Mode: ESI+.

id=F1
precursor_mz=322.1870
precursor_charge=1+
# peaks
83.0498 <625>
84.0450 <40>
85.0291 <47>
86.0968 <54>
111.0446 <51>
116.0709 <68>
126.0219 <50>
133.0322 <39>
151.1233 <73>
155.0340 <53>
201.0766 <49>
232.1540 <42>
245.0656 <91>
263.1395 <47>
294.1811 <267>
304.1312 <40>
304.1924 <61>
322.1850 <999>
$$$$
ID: By mass alone: 151.1233 C9H15N2+, 116.0709 C5H10NO2+, 111.0446 C6H7O2+, 86.0968 C5H12N+, 85.0291 C4H5O2+, 84.0450 C4H6NO+, 83.0498 C5H7O+. Candidate ion formulas, none certain: C15H24N5O3+ 0.28. RT 22 s.

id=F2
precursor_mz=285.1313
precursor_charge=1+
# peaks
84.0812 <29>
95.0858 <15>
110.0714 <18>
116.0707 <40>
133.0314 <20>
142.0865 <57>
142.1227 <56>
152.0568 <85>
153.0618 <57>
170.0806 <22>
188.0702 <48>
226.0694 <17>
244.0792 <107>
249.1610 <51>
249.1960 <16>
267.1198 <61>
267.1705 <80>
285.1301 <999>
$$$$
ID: By mass alone: 142.1227 C8H16NO+, 142.0865 C7H12NO2+, 116.0707 C5H10NO2+, 110.0714 C5H8N3+, 95.0858 C7H11+, 84.0812 C5H10N+. RT 23 s.

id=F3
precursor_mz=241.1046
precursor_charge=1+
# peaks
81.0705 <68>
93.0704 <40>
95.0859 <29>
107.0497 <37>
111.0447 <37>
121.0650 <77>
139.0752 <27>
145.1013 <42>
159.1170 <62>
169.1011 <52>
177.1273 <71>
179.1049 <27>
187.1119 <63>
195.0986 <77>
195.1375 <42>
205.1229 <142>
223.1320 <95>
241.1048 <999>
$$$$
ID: Losses from the precursor: CH2O2 to 195.0986. By mass alone: 169.1011 C13H13+, 95.0859 C7H11+, 81.0705 C6H9+. RT 48 s.

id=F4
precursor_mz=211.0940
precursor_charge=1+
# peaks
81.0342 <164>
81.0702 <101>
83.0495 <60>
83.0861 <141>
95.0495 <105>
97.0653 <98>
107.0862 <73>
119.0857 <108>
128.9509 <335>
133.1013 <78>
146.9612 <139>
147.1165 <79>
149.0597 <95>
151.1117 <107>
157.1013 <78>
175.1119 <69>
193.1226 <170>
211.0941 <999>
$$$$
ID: The ion is C9H16NaO4+. This ion alone may not settle the call. RT 212 s.

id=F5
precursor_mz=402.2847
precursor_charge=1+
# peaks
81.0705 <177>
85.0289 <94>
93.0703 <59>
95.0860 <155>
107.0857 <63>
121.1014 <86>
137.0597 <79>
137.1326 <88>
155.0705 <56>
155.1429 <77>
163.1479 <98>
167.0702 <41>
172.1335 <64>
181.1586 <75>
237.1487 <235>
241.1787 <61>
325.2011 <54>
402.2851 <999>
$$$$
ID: Candidate ion formulas, none certain: C21H40NO6+ 0.63. Under C21H40NO6+: assigned ions: 325.2011 C18H29O5+, 181.1586 C12H21O+, 172.1335 C9H18NO2+, 167.0702 C9H11O3+, 163.1479 C12H19+, 155.1429 C10H19O+, 155.0705 C8H11O3+, 137.1326 C10H17+, 137.0597 C8H9O2+, 107.0857 C8H11+, 95.0860 C7H11+, 93.0703 C7H9+, 85.0289 C4H5O2+, 81.0705 C6H9+. RT 257 s.

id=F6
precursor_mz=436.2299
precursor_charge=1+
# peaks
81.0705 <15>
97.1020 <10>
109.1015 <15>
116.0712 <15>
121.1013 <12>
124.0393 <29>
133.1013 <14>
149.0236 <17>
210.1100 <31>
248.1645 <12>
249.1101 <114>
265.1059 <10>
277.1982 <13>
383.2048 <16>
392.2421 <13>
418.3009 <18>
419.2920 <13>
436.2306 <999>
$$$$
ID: Losses from the precursor: CO2 to 392.2421. By mass alone: 124.0393 C6H6NO2+, 116.0712 C5H10NO2+, 109.1015 C8H13+, 81.0705 C6H9+. Candidate ion formulas, none certain: C21H35NNaO7+ 0.48. RT 273 s.

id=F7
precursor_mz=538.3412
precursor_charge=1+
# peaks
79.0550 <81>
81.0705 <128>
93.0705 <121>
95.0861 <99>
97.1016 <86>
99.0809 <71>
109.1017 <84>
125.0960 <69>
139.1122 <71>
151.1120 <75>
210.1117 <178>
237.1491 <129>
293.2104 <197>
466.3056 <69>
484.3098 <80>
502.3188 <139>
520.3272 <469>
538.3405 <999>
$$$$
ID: Losses from the precursor: 3 H2O to 484.3098. By mass alone: 151.1120 C10H15O+, 139.1122 C9H15O+, 125.0960 C8H13O+, 109.1017 C8H13+, 99.0809 C6H11O+, 97.1016 C7H13+, 95.0861 C7H11+, 93.0705 C7H9+, 81.0705 C6H9+, 79.0550 C6H7+. RT 315 s.

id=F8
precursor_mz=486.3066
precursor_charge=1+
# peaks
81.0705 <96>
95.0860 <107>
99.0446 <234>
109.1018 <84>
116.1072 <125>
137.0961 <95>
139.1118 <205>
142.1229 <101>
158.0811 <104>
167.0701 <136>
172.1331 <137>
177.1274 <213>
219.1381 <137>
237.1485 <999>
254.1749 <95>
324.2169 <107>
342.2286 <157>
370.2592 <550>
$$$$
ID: Candidate ion formulas, none certain: C25H44NO8+ 0.50. Under C25H44NO8+: fragments: 370.2592 C20H36NO5+, 342.2286 C18H32NO5+, 324.2169 C18H30NO4+, 254.1749 C14H24NO3+, 237.1485 C14H21O3+, 219.1381 C14H19O2+, 177.1274 C12H17O+, 172.1331 C9H18NO2+, 167.0701 C9H11O3+, 158.0811 C7H12NO3+, 139.1118 C9H15O+, 137.0961 C9H13O+, 109.1018 C8H13+, 99.0446 C5H7O2+, 95.0860 C7H11+, 81.0705 C6H9+. RT 316 s.

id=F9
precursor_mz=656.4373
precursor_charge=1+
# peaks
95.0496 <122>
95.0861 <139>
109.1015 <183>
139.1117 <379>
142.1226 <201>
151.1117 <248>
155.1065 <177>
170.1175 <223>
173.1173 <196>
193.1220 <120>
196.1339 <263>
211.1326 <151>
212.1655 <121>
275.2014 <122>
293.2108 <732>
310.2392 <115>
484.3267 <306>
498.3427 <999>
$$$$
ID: By mass alone: 173.1173 C9H17O3+, 170.1175 C9H16NO2+, 155.1065 C9H15O2+, 151.1117 C10H15O+, 142.1226 C8H16NO+, 139.1117 C9H15O+, 109.1015 C8H13+, 95.0861 C7H11+, 95.0496 C6H7O+. Candidate ion formulas, none certain: C35H62NO10+ 0.49. RT 345 s.

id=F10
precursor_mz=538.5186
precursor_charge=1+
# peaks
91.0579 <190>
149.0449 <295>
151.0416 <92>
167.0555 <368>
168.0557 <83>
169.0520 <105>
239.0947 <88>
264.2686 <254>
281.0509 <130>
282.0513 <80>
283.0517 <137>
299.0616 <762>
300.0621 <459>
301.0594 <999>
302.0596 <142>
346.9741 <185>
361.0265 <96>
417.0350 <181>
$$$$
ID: By mass alone: 168.0557 C10H6N3+, 149.0449 C5H9O5+. RT 570 s.

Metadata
Organism or sample type: Mus musculus
Acquired on: Q Exactive
Preparation in this study: Fecal pellets extracted with methanol-water (4:1), sulfadimethoxine internal standard; reverse-phase C18 microflow LC-MS, Q Exactive, ESI positive.
Treatment: iron-supplemented diet (0.6% Fe)
Health: healthy
Method: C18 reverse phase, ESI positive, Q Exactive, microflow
Material: feces
Extract: methanol-water (4:1)
Time: day 54
Dataset: 09182020 Mouse diet study microflow
MassIVE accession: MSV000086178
